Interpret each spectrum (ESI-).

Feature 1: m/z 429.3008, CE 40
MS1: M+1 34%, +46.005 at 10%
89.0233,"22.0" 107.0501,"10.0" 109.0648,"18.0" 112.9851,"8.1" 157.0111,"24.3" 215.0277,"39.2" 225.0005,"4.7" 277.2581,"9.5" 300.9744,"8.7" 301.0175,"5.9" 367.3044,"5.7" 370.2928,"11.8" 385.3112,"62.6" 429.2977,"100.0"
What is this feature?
No confident match or formula. tR 598 s.

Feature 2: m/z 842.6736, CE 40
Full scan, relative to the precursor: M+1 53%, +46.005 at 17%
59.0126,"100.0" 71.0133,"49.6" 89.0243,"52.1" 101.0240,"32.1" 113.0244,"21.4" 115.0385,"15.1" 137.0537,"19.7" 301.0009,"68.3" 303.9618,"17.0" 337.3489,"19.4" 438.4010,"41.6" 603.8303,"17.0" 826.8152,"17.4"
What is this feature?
Best ion formula, uncertain: C48H92NO10-. A better scan would help confirm this. Estimated probability 0.73. tR 598 s.
Annotated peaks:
59.0126 C2H3O2-
71.0133 C3H3O2-
89.0243 C3H5O3-
101.0240 C4H5O3-
113.0244 C5H5O3-
115.0385 C5H7O3-

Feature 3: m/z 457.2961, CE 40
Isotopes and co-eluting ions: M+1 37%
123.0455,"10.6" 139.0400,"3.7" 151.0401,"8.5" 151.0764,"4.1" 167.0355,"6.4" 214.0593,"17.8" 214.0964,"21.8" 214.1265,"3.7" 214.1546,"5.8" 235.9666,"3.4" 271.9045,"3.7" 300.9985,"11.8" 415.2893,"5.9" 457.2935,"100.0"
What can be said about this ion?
Best ion formula, uncertain: C28H41O5-. A better scan would help confirm this. tR 598 s.

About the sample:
Source: Triticum aestivum
Instrument: Thermo Q Exactive HF-X Orbitrap
Preparation in this study: Grains (100 mg) ground in liquid nitrogen, extracted with 80% methanol, diluted to 53% methanol. Hypersil Gold C18 column, 12-min gradient, Q Exactive HF-X, positive and negative polarity.
Extract: 80% methanol
Strain: Zhengmai 7698
Material: grain
Method: negative polarity, C18
Sample: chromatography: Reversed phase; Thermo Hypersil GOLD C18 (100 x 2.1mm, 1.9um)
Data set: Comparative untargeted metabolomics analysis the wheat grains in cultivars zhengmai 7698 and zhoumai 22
